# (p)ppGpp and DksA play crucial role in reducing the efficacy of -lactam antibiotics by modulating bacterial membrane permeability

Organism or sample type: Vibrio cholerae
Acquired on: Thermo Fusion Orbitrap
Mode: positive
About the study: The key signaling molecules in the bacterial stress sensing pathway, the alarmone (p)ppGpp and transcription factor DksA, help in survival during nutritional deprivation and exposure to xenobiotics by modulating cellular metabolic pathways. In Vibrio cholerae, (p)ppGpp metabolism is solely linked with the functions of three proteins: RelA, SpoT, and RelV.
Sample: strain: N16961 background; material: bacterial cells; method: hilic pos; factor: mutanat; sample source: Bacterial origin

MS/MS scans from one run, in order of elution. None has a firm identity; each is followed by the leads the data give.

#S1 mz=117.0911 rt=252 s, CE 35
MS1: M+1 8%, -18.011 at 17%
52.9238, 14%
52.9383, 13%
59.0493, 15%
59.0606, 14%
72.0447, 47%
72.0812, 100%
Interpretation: Ion formula probably C6H13O2+. May be an in-source fragment. Much of the strong signal is not assigned to this ion.

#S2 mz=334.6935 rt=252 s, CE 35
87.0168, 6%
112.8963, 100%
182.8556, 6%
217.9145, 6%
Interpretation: Reads as inorganic or metal-containing ion. Estimated probability 0.65.

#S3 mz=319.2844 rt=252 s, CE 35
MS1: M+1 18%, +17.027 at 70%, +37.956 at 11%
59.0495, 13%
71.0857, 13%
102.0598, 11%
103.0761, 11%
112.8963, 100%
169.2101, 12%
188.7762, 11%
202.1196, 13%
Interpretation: No formula scored well. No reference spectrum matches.

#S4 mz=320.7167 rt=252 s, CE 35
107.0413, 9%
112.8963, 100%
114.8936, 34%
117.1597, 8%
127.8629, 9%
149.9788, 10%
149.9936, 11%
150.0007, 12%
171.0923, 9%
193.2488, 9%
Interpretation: Reads as inorganic or metal-containing ion. Estimated probability 0.80.

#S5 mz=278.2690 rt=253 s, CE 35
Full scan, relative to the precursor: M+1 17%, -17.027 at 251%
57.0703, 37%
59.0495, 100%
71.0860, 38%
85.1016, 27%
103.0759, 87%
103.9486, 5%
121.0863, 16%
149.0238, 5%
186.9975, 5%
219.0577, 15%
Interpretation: [M+NH4]+ of C15H32O3; a weak lead is 1-[2-(2-methoxyethoxy)ethoxy]decane, CCCCCCCCCCOCCOCCOC or something close to it. Estimated probability 0.52.
Candidates for C15H32O3 [M+NH4]+, with the chance of each: 52% 1-[2-(2-methoxyethoxy)ethoxy]decane, CCCCCCCCCCOCCOCCOC | 4% 2-(1-decoxypropan-2-yloxy)ethanol, CCCCCCCCCCOCC(C)OCCO | 44% other
Annotated peaks: 121.0863: C5H13O3+ (loss of C10H23N) | 103.0759: C5H11O2+ (loss of C10H25NO) | 85.1016: C6H13+ (loss of C9H23NO3) | 71.0860: C5H11+ | 59.0495: C3H7O+ | 57.0703: C4H9+

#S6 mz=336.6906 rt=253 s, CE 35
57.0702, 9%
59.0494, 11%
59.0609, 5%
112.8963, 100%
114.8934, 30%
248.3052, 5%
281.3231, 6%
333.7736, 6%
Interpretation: Reads as inorganic or metal-containing ion. Estimated probability 0.80.

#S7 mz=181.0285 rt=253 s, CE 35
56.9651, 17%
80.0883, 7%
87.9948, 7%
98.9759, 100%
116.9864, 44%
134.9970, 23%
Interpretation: Reads as inorganic or metal-containing ion. Estimated probability 0.80.

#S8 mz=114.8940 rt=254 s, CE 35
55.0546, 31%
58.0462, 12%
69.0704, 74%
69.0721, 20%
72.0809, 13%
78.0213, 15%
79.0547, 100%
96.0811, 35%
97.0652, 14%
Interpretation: No formula scored well. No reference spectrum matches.

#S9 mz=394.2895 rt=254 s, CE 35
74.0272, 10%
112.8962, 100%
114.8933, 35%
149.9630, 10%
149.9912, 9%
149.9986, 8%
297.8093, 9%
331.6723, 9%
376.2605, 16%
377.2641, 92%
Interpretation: Ion formula probably C21H37N4O3+. The selected precursor is its M+1 isotope peak. The spectrum may be mixed.

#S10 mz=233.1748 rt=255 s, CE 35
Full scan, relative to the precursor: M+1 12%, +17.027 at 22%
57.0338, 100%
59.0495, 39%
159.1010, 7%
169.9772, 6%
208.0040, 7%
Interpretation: Likely formula C12H24O4 ([M+H]+, ion C12H25O4+). Estimated probability 0.81.
Annotated peaks: 59.0495: C3H7O+ (loss of C9H18O3) | 57.0338: C3H5O+ (loss of C9H20O3)

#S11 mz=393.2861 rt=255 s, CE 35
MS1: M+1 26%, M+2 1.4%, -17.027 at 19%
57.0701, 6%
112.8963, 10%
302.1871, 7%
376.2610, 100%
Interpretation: [M+NH4]+ of C21H33N3O3; a weak lead is CC(C)(C)C(=O)Nc1cc(NC(=O)C(C)(C)C)cc(NC(=O)C(C)(C)C)c1 or something close to it. Likely class: Benzene and substituted derivatives. Estimated probability 0.51.
Candidates for C21H33N3O3 [M+NH4]+, with the chance of each: 36% CC(C)(C)C(=O)Nc1cc(NC(=O)C(C)(C)C)cc(NC(=O)C(C)(C)C)c1 | 64% other
Annotated peaks: 376.2610: C21H34N3O3+ (loss of NH3) | 57.0701: C4H9+

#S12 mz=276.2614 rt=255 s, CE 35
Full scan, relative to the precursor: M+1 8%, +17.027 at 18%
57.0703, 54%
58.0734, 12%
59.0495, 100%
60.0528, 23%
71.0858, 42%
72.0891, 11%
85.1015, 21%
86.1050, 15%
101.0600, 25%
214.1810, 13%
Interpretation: Likely formula C16H34O3 ([M+H]+, ion C16H35O3+). The selected precursor is its M+1 isotope peak. Estimated probability 0.92.

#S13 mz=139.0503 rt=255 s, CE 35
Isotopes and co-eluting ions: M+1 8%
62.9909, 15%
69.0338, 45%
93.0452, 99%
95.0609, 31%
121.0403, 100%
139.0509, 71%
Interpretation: [M+H]+ of C6H6N2O2; a weak lead is Urocanic acid, O=C(O)C=Cc1cnc[nH]1 or something close to it. Estimated probability 0.53.
Candidates for C6H6N2O2 [M+H]+, with the chance of each: 43% Urocanic acid, O=C(O)C=Cc1cnc[nH]1 | 4% 2-aminonicotinic acid, Nc1ncccc1C(=O)O | 53% other
Annotated peaks: 139.0509: C6H7N2O2+ (precursor) | 121.0403: C6H5N2O+ (loss of H2O) | 95.0609: C5H7N2+ (loss of CO2) | 93.0452: C5H5N2+ (loss of CH2O2) | 69.0338: C4H5O+ (loss of C2H2N2O)

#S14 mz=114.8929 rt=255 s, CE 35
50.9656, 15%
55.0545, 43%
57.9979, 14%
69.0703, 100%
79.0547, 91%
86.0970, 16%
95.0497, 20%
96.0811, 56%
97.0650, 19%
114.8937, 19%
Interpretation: No formula scored well. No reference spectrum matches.

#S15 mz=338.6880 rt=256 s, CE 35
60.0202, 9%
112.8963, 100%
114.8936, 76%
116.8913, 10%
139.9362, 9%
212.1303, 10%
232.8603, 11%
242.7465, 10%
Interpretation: Reads as inorganic or metal-containing ion. A better scan would help confirm this. Estimated probability 0.78.

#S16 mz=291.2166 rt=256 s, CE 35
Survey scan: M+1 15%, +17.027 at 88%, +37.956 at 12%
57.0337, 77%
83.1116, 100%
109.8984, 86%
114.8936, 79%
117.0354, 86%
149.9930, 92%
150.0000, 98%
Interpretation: Ion formula probably C15H31O5+. A better scan would help confirm this. Much of the strong signal is not assigned to this ion.

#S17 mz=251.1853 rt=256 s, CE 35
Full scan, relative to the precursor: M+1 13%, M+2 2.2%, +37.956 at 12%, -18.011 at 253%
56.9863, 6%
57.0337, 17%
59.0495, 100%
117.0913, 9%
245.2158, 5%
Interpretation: [M+H]+ of C12H26O5; best candidate, uncertain: Tetrapropylene glycol, CC(O)COC(C)COC(C)COC(C)CO. Likely class: Organooxygen compounds. Estimated probability 0.52.
Candidates for C12H26O5 [M+H]+, with the chance of each: 52% Tetrapropylene glycol, CC(O)COC(C)COC(C)COC(C)CO | 6% CC(O)COC(C)COCC(C)OCC(C)O | 5% 1-[2-[2-(2-hydroxypropoxy)propoxy]propoxy]propan-2-ol, CC(O)COCC(C)OCC(C)OCC(C)O | 5% CC(O)COCC(C)OC(C)COCC(C)O | 5% 3-[3-[3-(3-hydroxypropoxy)propoxy]propoxy]propan-1-ol, OCCCOCCCOCCCOCCCO | 27% other
Annotated peaks: 117.0913: C6H13O2+ (loss of C6H14O3) | 59.0495: C3H7O+ (loss of C9H20O4) | 57.0337: C3H5O+ (loss of C9H22O4)

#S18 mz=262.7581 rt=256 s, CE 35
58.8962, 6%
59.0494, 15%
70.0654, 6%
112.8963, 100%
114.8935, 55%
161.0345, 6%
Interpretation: No formula scored well. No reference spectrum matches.

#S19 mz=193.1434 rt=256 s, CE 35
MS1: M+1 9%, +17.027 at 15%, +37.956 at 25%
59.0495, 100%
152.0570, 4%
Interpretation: Ion formula probably C9H21O4+. Estimated probability 0.85.
Annotated peaks: 59.0495: C3H7O+ (loss of C6H14O3)

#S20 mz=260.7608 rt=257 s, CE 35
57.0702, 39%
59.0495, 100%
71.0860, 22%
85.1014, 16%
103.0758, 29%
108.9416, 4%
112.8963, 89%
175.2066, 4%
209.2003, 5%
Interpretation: No formula scored well. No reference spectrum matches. The spectrum may be mixed.

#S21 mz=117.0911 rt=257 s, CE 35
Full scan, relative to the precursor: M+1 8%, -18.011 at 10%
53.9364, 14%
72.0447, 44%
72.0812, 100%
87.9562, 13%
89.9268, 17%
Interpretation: Likely formula C6H12O2 ([M+H]+, ion C6H13O2+). Much of the strong signal is not assigned to this ion.

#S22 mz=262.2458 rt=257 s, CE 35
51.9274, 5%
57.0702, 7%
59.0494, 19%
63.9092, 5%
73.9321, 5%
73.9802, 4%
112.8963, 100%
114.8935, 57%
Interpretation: Composition C15H33O3+; not identified further. The selected precursor is its M+1 isotope peak. The spectrum may be mixed.

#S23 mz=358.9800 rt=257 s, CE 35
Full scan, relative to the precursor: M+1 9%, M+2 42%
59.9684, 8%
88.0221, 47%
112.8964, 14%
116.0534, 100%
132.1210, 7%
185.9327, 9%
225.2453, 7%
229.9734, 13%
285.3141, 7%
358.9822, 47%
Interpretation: Reads as aluminium adduct ion (AlC15H8O7S+). Estimated probability 0.62.

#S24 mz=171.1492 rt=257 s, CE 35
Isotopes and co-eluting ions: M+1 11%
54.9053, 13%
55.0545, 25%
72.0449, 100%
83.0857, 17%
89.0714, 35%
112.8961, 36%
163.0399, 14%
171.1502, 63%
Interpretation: [M+H]+ of C9H18N2O; best candidate, uncertain: 3-Cyclohexyl-1,1-dimethylurea, CN(C)C(=O)NC1CCCCC1. Estimated probability 0.59.
Candidates for C9H18N2O [M+H]+, with the chance of each: 59% 3-Cyclohexyl-1,1-dimethylurea, CN(C)C(=O)NC1CCCCC1 | 5% N,N,4,4,6-pentamethyl-5,6-dihydro-1,3-oxazin-2-amine, CC1CC(C)(C)N=C(N(C)C)O1 | 36% other
Annotated peaks: 171.1502: C9H19N2O+ (precursor) | 89.0714: C3H9N2O+ (loss of C6H10) | 83.0857: C6H11+ (loss of C3H8N2O) | 72.0449: C3H6NO+ (loss of C6H13N) | 55.0545: C4H7+ (loss of C5H12N2O)

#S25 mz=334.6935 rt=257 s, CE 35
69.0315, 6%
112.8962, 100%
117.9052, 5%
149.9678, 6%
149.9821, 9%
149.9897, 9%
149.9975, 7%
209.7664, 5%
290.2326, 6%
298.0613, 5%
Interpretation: Reads as inorganic or metal-containing ion. Estimated probability 0.80.

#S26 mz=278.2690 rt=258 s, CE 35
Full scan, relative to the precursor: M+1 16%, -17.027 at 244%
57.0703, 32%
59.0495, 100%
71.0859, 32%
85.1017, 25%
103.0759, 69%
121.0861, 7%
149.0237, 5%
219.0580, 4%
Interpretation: [M+NH4]+ of C15H32O3; a weak lead is 1-[2-(2-methoxyethoxy)ethoxy]decane, CCCCCCCCCCOCCOCCOC or something close to it. Likely class: Organooxygen compounds. Estimated probability 0.52.
Candidates for C15H32O3 [M+NH4]+, with the chance of each: 52% 1-[2-(2-methoxyethoxy)ethoxy]decane, CCCCCCCCCCOCCOCCOC | 4% 2-(1-decoxypropan-2-yloxy)ethanol, CCCCCCCCCCOCC(C)OCCO | 44% other
Annotated peaks: 121.0861: C5H13O3+ (loss of C10H23N) | 103.0759: C5H11O2+ (loss of C10H25NO) | 85.1017: C6H13+ (loss of C9H23NO3) | 71.0859: C5H11+ | 59.0495: C3H7O+ | 57.0703: C4H9+

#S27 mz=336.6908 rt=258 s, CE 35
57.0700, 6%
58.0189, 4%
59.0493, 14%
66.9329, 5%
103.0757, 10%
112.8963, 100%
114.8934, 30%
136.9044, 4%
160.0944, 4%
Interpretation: Reads as inorganic or metal-containing ion. Estimated probability 0.80.

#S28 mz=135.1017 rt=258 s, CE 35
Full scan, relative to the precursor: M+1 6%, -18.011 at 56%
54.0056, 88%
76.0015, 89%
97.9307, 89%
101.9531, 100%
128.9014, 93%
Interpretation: Likely formula C6H14O3 ([M+H]+, ion C6H15O3+). Much of the strong signal is not assigned to this ion.

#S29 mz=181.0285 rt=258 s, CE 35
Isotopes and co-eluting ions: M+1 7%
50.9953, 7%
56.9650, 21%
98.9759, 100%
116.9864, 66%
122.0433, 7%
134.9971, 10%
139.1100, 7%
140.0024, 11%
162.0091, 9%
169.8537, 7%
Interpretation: Reads as inorganic or metal-containing ion. Estimated probability 0.80.

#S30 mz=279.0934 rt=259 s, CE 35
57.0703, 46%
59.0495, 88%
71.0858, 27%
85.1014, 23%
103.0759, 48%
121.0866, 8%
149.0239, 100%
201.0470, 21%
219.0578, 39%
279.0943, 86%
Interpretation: Ion formula probably C18H16OP+. The spectrum may be mixed.
